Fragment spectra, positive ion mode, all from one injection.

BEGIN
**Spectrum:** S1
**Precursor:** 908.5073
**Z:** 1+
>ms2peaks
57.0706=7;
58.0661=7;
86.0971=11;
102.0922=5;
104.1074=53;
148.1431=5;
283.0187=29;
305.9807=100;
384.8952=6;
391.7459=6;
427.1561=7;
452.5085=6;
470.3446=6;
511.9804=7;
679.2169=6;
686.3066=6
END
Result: Low-mass fragments fit 104.1074 C5H14NO+, 86.0971 C5H12N+, 57.0706 C4H9+. No confident formula. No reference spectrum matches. Observed at 10.6 min.

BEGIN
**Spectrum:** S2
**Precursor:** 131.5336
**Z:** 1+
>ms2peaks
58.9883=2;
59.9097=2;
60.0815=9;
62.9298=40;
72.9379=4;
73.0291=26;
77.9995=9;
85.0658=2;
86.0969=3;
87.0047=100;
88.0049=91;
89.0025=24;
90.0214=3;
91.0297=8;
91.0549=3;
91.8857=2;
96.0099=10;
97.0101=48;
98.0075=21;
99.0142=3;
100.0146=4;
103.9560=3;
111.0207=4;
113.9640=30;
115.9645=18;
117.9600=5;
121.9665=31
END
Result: No confident formula. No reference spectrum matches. Observed at 10.6 min.

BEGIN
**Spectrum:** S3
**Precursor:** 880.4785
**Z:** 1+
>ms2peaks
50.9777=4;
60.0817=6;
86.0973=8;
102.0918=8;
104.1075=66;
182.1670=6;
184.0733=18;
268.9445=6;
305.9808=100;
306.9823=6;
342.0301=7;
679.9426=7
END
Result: Low-mass fragments fit 104.1075 C5H14NO+, 102.0918 C5H12NO+, 86.0973 C5H12N+. No confident formula. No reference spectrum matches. Observed at 10.6 min.

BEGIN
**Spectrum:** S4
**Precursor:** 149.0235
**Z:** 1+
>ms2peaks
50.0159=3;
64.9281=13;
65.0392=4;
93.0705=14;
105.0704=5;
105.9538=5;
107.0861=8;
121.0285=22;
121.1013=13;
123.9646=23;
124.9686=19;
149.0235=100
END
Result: Precursor loses CO to 121.0285. Fragments: 121.0285 C7H5O2+, 65.0392 C5H5+. Ion formula C8H5O3+; adduct and structure open. Observed at 10.7 min.

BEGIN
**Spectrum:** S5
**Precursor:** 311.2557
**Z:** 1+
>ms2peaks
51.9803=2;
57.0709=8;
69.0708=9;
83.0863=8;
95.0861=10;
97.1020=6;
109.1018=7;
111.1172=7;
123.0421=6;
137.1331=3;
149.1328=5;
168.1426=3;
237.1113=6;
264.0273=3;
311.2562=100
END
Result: Low-mass fragments fit 109.1018 C8H13+, 95.0861 C7H11+, 83.0863 C6H11+. No confident formula. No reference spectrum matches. Observed at 10.7 min.

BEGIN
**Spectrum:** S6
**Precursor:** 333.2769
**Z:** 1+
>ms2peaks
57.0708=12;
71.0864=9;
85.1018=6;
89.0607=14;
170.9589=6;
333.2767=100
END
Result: Peaks explained: 85.1018 C6H13+, 71.0864 C5H11+, 57.0708 C4H9+. Tentative composition C20H38NaO2+. Confidence 0.52. Observed at 10.7 min.

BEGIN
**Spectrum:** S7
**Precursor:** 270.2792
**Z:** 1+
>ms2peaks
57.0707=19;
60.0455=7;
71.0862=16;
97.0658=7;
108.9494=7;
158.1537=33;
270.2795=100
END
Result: Main product ions: 97.0658 C6H9O+, 71.0862 C5H11+, 60.0455 C2H6NO+, 57.0707 C4H9+. Likely formula C17H35NO ([M+H]+, ion C17H36NO+). Confidence 0.95. Observed at 10.7 min.
Chance of each structure for C17H35NO [M+H]+: N,N-bis(2-ethylhexyl)formamide, CCCCC(CC)CN(C=O)CC(CC)CCCC (15%); N,N-dioctylformamide, CCCCCCCCN(C=O)CCCCCCCC (6%); N-octylnonanamide, CCCCCCCCNC(=O)CCCCCCCC (4%); none of these (75%)

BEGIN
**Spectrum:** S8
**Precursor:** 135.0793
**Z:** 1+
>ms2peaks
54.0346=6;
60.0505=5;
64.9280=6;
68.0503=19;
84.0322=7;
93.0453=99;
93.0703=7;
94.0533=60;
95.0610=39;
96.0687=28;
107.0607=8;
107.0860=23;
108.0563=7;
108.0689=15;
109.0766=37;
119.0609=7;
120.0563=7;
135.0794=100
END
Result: Precursor loses HCN to 108.0689, CO to 107.0860. Low-mass fragments fit 107.0860 C8H11+, 95.0610 C5H7N2+, 93.0453 C5H5N2+. No confident formula. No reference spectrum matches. Observed at 10.8 min.

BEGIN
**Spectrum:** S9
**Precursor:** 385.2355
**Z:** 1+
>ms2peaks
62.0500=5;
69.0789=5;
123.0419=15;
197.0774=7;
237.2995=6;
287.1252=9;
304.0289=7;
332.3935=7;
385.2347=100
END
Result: Likely formula C22H34O4 ([M+Na]+, ion C22H34NaO4+). Observed at 10.8 min.

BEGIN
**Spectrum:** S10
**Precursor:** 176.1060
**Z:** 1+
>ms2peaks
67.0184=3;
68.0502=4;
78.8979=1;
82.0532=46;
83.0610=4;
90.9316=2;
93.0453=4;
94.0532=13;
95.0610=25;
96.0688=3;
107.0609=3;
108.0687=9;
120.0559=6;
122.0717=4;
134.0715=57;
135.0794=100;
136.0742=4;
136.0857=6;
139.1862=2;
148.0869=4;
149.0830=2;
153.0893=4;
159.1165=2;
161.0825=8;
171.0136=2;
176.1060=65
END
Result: Low-mass fragments fit 161.0825 C8H9N4+, 134.0715 C7H8N3+, 120.0559 C6H6N3+. No confident formula. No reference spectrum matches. Observed at 10.8 min.

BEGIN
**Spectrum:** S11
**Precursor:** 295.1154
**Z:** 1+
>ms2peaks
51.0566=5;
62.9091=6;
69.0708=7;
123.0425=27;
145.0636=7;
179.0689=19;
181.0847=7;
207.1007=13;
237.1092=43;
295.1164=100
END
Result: Ion formula C13H20NaO6+; adduct and structure open. This scan alone may not settle the call. Confidence 0.94. Observed at 10.8 min.

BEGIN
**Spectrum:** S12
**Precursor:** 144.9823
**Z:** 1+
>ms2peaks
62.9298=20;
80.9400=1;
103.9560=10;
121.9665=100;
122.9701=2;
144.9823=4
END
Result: Reads as inorganic or metal-containing ion. Confidence 0.80. Observed at 10.8 min.

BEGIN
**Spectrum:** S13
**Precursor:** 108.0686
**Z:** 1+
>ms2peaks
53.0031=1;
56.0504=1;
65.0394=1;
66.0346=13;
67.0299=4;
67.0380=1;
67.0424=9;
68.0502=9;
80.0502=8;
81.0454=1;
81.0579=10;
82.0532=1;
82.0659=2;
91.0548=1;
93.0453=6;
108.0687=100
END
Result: Precursor loses HCN to 81.0579. Low-mass fragments fit 80.0502 C5H6N+, 68.0502 C4H6N+, 66.0346 C4H4N+. No confident formula. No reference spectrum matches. Observed at 10.8 min.

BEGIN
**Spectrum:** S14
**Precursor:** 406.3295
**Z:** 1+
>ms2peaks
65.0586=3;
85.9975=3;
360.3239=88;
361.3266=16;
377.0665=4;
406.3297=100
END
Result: Tentative composition C23H45NNaO3+. Observed at 10.9 min.

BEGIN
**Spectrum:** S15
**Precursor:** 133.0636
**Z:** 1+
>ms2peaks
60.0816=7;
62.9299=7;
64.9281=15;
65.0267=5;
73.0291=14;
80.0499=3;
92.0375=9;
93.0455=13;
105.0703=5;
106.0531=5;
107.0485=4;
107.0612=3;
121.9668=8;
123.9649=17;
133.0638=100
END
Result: Precursor loses HCN to 106.0531, CO to 105.0703. Low-mass fragments fit 105.0703 C8H9+, 93.0455 C5H5N2+. No confident formula. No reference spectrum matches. Observed at 10.9 min.

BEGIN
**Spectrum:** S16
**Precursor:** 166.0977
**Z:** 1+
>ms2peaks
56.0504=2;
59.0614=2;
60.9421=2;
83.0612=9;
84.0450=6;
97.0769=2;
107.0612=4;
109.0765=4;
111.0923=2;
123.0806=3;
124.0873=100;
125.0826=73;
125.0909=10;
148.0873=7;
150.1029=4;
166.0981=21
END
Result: Precursor loses C2H2O to 124.0873. Assigned ions: 148.0873 C8H10N3+, 124.0873 C6H10N3+, 83.0612 C4H7N2+. Likely formula C8H11N3O ([M+H]+, ion C8H12N3O+). Confidence 0.90. Observed at 10.9 min.
Chance of each structure for C8H11N3O [M+H]+: N-(2,5-dimethylpyrimidin-4-yl)acetamide, CC(=O)Nc1nc(C)ncc1C (in silico) (9%); CC(=O)Nc1cnc(C)nc1C (in silico) (4%); CC(=O)Nc1nc(C)cnc1C (in silico) (4%); none of these (83%)

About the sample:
Mass spectrometer: Q Exactive
Run type: blank
Method: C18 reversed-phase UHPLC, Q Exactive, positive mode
Data set: Lab Serum Samples - No Phree Kit 020520
Tags: mouse, serum
